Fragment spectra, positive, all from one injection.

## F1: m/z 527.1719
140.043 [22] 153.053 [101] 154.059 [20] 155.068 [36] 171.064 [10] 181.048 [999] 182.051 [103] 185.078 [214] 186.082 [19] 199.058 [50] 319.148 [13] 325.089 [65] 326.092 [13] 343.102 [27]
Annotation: Best ion formula, uncertain: C24H31O13+. A better scan would help confirm this. Much of the strong signal is not assigned to this ion. Elutes at 3.7 min.

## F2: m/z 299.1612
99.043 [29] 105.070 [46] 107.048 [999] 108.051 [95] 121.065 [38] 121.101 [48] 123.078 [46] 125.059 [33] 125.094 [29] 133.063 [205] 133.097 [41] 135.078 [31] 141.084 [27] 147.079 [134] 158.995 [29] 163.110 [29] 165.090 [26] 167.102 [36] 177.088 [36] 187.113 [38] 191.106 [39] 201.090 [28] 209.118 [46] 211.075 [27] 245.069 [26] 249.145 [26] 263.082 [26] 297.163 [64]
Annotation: Ion formula C19H23O3+; adduct and structure open. A better scan would help confirm this. Elutes at 3.6 min.
Assigned peaks: 105.070 C8H9+; 107.048 C7H7O+; 121.101 C9H13+; 209.118 C12H17O3+ loss of C7H6

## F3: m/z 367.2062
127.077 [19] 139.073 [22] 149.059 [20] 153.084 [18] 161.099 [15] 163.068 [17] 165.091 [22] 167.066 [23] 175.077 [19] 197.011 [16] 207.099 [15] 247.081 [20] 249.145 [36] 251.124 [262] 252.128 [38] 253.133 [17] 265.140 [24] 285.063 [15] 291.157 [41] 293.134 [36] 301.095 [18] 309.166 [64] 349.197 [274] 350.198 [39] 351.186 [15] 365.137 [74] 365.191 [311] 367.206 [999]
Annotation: Best ion formula, uncertain: C18H32NaO6+. Elutes at 3.8 min.
Assigned peaks: 127.077 C7H11O2+; 139.073 C6H12NaO2+; 165.091 C10H13O2+; 175.077 C11H11O2+; 207.099 C10H16NaO3+; 249.145 C13H22NaO3+; 251.124 C12H20NaO4+; 265.140 C13H22NaO4+; 293.134 C14H22NaO5+ loss of C4H10O; 309.166 C15H26NaO5+ loss of C3H6O; 349.197 C18H30NaO5+ loss of H2O; 367.206 precursor

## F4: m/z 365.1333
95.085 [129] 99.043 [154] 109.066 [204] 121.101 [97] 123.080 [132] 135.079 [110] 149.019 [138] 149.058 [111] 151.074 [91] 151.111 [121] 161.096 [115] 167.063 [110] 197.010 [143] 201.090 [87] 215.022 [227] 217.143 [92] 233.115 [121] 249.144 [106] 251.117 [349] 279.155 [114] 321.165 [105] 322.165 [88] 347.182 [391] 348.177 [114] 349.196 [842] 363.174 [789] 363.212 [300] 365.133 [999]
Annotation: Best ion formula, uncertain: C20H22NaO5+. A better scan would help confirm this. Elutes at 3.9 min.

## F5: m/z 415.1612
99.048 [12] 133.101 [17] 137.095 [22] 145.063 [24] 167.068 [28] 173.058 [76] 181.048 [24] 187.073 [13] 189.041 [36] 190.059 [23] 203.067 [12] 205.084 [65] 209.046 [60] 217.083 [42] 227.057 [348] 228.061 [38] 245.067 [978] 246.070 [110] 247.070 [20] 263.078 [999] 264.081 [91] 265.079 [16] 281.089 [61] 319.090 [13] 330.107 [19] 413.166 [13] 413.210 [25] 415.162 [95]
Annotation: Candidate ion formulas, none certain: C20H23N4O6+ (score 0.16, explains 97%). Elutes at 3.5 min.

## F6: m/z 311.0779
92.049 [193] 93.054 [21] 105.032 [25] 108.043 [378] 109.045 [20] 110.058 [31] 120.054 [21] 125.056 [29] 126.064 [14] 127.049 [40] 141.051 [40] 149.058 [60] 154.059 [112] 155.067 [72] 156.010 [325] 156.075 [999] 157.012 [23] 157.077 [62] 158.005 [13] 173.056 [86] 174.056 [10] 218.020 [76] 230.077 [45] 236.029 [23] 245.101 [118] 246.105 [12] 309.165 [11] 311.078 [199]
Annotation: Ion formula C12H15N4O4S+; adduct and structure open. A better scan would help confirm this. Much of the strong signal is not assigned to this ion. Elutes at 3.9 min.

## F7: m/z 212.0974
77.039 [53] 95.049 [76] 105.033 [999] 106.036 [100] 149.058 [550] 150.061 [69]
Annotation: Tentatively 2-(2-Hydroxyethoxy)ethyl benzoate, O=C(OCCOCCO)c1ccccc1 (C11H14O4, [M+H]+). What was isolated is the M+1 isotope of that ion. Elutes at 3.7 min.

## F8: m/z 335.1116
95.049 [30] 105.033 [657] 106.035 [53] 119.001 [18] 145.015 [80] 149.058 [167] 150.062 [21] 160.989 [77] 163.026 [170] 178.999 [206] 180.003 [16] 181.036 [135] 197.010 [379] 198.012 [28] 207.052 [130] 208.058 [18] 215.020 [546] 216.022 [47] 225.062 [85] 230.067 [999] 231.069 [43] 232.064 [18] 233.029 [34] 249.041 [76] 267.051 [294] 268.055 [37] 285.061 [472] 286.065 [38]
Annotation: Likely metal adduct ion. Elutes at 3.7 min.

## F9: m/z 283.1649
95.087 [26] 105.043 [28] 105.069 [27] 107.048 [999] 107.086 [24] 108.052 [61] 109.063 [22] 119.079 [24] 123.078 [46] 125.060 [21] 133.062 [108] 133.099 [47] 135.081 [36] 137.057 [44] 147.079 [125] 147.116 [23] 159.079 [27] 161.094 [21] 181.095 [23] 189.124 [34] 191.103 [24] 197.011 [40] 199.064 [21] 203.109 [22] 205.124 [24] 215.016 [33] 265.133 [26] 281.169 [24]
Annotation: Candidate ion formulas, none certain: C14H23N2O4+ (score 0.25, explains 74%). Elutes at 4.1 min.

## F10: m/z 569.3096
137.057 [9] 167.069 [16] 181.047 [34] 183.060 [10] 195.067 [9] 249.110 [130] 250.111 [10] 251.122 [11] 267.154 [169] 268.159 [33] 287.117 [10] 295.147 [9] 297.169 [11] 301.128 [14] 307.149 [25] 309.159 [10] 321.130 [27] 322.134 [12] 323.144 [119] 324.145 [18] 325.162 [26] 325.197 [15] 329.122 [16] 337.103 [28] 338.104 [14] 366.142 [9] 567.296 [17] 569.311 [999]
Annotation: Tentatively dodecaethylene glycol, OCCOCCOCCOCCOCCOCCOCCOCCOCCOCCOCCOCCO (C24H50O13, [M+Na]+). This ion alone may not settle the call. Elutes at 3.4 min.
Assigned peaks: 195.067 C10H11O4+; 569.311 precursor

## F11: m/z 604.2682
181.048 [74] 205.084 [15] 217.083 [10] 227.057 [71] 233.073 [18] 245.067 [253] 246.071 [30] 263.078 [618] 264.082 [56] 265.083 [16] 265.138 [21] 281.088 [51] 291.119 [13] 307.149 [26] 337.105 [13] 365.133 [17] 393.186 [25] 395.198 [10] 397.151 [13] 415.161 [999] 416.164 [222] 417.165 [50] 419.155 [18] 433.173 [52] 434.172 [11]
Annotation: Best ion formula, uncertain: C30H39N5NaO7+. This ion alone may not settle the call. Elutes at 3.6 min.

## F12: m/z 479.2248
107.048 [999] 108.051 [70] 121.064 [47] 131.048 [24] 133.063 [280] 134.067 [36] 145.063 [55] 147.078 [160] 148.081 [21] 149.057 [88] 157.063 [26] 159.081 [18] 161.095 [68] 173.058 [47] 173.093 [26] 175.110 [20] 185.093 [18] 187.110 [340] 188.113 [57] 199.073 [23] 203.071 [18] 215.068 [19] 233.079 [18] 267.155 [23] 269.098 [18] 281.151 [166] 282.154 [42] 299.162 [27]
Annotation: Ion C25H35O9+, likely [M+H]+ of C25H34O9; structure open. A better scan would help confirm this. Elutes at 3.6 min.
Possible structures for C25H34O9 [M+H]+ (probability): OCC1OC(OC(CCc2ccc(O)cc2)CC(O)CCc2ccc(O)cc2)C(O)C(O)C1O: 48%; OCC1OC(OC(CCCCc2ccc(O)c(O)c2)CCc2ccc(O)cc2)C(O)C(O)C1O: 4%; none of these: 48%
Assigned peaks: 107.048 C7H7O+; 121.064 C8H9O+; 161.095 C11H13O+

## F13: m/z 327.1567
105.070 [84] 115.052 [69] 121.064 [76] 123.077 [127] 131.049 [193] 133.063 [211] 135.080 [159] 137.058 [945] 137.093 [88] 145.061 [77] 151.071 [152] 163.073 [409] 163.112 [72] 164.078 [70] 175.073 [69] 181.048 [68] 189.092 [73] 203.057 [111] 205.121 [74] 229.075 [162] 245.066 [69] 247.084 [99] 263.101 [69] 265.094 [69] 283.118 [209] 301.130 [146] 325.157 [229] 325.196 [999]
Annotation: Ion formula C20H23O4+; adduct and structure open. A better scan would help confirm this. Much of the strong signal is not assigned to this ion. Elutes at 3.4 min.

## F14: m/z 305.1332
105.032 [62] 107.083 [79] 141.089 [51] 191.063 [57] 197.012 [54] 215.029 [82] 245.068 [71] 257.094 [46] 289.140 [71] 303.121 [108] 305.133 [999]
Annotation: Best ion formula, uncertain: C15H22NaO5+. A better scan would help confirm this. Elutes at 3.8 min.

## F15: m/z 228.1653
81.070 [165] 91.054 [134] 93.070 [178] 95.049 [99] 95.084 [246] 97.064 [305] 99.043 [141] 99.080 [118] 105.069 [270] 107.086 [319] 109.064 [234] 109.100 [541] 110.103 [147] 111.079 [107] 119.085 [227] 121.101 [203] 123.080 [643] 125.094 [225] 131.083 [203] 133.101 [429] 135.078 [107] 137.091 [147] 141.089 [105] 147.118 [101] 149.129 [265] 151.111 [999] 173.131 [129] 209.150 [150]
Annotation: Ion C13H23O3+, likely [M+H]+ of C13H22O3; structure open. What was isolated is the M+1 isotope of that ion. Elutes at 3.4 min.

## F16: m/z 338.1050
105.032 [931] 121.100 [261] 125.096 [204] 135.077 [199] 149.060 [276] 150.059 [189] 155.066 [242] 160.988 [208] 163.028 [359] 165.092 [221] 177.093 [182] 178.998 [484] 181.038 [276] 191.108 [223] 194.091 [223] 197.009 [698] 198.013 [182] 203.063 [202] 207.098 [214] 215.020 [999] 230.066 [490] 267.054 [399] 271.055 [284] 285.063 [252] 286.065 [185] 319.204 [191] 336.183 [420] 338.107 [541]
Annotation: Best ion formula, uncertain: C18H18NaO5+. What was isolated is the M+1 isotope of that ion. Elutes at 3.8 min.

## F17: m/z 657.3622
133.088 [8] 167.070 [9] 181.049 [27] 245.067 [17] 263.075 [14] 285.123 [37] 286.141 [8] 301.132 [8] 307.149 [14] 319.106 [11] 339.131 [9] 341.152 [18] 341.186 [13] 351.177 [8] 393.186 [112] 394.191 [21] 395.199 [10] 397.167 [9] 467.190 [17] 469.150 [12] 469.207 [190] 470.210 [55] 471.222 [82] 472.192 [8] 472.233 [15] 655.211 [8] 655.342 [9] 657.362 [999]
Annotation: Best ion formula, uncertain: C28H58NaO15+. This ion alone may not settle the call. Elutes at 3.5 min.

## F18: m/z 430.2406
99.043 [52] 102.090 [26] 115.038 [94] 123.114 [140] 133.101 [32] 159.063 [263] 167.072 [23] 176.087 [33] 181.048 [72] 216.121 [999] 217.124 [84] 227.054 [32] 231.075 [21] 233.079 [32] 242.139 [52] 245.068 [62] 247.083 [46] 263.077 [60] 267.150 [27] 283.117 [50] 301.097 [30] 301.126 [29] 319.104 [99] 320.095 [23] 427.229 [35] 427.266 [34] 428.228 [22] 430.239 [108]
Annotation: Best ion formula, uncertain: C21H36NO8+. A better scan would help confirm this. Much of the strong signal is not assigned to this ion. Elutes at 3.4 min.

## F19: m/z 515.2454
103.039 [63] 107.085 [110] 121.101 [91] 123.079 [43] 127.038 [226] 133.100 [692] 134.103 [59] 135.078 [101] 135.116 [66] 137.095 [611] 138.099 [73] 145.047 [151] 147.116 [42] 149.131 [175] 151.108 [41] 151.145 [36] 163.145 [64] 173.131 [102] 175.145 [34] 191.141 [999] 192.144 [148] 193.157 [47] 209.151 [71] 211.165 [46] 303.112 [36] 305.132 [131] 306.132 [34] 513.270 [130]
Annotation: Ion formula C25H39O11+; adduct and structure open. A better scan would help confirm this. Much of the strong signal is not assigned to this ion. Elutes at 3.9 min.

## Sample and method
Sample origin: Homo sapiens
Mass spectrometer: maXis
Preparation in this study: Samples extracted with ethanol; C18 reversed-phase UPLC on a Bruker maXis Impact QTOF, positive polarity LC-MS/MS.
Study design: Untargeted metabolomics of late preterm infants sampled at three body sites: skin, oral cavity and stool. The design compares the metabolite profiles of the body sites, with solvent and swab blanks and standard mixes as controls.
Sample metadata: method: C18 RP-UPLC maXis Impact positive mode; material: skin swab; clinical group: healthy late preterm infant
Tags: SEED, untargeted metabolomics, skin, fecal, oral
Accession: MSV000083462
